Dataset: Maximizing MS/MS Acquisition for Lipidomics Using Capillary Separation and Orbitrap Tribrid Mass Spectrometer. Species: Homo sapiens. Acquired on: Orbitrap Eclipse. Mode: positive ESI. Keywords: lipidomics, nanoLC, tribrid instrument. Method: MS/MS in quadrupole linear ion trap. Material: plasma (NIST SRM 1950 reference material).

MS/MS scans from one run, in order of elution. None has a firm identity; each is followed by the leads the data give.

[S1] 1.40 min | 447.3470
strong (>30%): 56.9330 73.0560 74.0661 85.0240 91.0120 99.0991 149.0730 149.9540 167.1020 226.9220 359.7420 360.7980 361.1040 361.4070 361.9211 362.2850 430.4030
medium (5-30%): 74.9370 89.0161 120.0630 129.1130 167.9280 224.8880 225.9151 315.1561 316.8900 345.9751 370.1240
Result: Tentative composition C28H47O4+. Some main peaks are unassigned, so the spectrum may be mixed.

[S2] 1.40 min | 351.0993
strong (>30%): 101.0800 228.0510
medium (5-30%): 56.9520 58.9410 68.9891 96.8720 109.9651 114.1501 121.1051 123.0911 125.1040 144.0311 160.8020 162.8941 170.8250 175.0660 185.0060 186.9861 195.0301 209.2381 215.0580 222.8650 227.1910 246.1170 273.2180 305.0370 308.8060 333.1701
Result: Precursor loses C6H8O6 to 175.0660.

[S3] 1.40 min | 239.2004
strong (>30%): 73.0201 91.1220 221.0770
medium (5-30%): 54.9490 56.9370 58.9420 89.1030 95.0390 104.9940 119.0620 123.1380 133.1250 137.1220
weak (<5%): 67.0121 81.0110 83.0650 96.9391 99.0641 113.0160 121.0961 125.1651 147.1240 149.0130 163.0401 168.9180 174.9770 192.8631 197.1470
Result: Tentative composition C15H27O2+. This ion alone may not settle the call. Some main peaks are unassigned, so the spectrum may be mixed.

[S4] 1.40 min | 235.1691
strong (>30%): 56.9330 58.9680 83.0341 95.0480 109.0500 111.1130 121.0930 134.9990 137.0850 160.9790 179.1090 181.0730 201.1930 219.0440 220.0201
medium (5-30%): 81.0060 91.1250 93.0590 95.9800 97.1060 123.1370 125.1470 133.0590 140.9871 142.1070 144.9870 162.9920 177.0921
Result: Tentative composition C15H23O2+. Some main peaks are unassigned, so the spectrum may be mixed.

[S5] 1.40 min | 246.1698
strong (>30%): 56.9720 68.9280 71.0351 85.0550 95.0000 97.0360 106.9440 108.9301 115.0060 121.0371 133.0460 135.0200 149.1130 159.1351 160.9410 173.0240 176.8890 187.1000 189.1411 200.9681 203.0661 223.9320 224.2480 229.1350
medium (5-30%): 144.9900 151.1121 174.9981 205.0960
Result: Tentative composition C12H24NO4+. Some main peaks are unassigned, so the spectrum may be mixed.

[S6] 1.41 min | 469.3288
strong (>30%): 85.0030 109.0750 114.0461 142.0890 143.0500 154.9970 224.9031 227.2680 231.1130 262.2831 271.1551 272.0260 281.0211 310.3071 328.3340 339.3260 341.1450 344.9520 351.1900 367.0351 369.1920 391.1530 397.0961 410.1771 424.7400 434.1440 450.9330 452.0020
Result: Tentative composition C28H46NaO4+. This ion alone may not settle the call.

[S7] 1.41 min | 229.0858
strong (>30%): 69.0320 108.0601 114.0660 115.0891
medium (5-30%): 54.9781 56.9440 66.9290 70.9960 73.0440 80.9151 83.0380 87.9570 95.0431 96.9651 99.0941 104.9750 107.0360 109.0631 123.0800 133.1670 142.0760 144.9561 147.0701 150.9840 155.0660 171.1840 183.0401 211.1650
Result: Not annotated.

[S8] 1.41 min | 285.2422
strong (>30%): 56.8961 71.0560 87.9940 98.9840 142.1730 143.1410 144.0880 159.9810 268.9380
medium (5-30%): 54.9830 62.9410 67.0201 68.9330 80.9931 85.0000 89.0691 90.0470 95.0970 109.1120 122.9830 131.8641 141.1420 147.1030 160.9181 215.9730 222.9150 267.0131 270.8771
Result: Tentative composition C17H33O3+. This scan alone may not settle the call. Some main peaks are unassigned, so the spectrum may be mixed.

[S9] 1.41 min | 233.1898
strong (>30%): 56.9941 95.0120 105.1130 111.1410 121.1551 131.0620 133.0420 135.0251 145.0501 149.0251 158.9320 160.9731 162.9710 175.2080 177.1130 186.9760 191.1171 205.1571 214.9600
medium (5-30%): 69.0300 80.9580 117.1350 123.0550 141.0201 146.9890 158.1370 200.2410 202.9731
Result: Tentative composition C16H25O+. Some main peaks are unassigned, so the spectrum may be mixed.

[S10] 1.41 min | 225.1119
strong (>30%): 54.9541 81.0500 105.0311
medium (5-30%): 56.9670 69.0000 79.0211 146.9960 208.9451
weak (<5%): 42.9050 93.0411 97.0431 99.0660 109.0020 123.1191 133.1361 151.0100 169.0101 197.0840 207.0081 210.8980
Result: Ion formula C12H17O4+; adduct and structure open. This scan alone may not settle the call.

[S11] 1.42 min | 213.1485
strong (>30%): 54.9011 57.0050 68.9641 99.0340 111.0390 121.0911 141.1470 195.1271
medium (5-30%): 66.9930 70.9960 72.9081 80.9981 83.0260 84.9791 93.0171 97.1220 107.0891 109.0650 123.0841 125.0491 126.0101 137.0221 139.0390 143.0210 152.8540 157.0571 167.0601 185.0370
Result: Tentative composition C12H21O3+. This spectrum alone may not be enough to confirm it. Some main peaks are unassigned, so the spectrum may be mixed.

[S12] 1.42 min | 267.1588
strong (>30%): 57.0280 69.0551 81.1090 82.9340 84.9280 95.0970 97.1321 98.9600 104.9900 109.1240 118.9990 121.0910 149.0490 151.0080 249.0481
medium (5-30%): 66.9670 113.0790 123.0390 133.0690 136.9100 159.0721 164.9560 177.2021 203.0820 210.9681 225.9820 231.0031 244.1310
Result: Tentative composition C15H23O4+. Some main peaks are unassigned, so the spectrum may be mixed.

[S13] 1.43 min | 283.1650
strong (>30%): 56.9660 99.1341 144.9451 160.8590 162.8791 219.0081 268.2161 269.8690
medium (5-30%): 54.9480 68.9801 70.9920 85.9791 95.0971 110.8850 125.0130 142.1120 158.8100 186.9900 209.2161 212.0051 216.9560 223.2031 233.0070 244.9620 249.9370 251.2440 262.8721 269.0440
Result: Tentative composition C14H23N2O4+. This scan alone may not settle the call. Some main peaks are unassigned, so the spectrum may be mixed.

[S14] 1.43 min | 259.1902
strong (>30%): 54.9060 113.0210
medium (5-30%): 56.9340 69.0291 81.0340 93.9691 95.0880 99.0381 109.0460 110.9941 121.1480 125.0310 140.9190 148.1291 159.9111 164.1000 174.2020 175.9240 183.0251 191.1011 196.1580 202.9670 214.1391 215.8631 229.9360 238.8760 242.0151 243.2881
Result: Unassigned.

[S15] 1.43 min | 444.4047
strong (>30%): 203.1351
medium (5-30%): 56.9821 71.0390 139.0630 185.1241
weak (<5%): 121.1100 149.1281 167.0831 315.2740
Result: Tentative composition C26H54NO4+. Some main peaks are unassigned, so the spectrum may be mixed.

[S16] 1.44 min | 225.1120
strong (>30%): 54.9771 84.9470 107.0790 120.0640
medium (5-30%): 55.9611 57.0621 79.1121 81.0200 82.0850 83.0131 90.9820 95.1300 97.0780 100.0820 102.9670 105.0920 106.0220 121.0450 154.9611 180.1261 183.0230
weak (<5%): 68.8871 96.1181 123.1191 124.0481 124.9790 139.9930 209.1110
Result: Ion formula C12H17O4+; adduct and structure open. This scan alone may not settle the call. Some main peaks are unassigned, so the spectrum may be mixed.

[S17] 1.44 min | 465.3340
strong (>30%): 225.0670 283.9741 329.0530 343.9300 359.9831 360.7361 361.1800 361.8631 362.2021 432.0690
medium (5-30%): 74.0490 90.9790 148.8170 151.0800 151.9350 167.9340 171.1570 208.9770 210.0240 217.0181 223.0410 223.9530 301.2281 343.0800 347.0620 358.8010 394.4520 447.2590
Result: Tentative composition C26H50KO4+. This ion alone may not settle the call. Some main peaks are unassigned, so the spectrum may be mixed.

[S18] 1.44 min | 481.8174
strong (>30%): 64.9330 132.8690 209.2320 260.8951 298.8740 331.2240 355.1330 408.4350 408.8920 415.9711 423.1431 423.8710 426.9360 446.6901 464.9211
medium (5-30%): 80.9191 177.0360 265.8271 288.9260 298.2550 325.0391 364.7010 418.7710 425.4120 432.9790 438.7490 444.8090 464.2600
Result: Likely inorganic or metal-containing ion. Estimated probability 0.65.

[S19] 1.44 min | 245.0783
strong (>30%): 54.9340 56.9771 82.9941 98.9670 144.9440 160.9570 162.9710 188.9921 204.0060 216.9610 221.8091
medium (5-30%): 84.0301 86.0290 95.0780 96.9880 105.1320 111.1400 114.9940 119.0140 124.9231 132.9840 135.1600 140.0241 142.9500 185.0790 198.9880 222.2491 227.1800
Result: Tentative composition C12H14NaO4+. This scan alone may not settle the call. Some main peaks are unassigned, so the spectrum may be mixed.
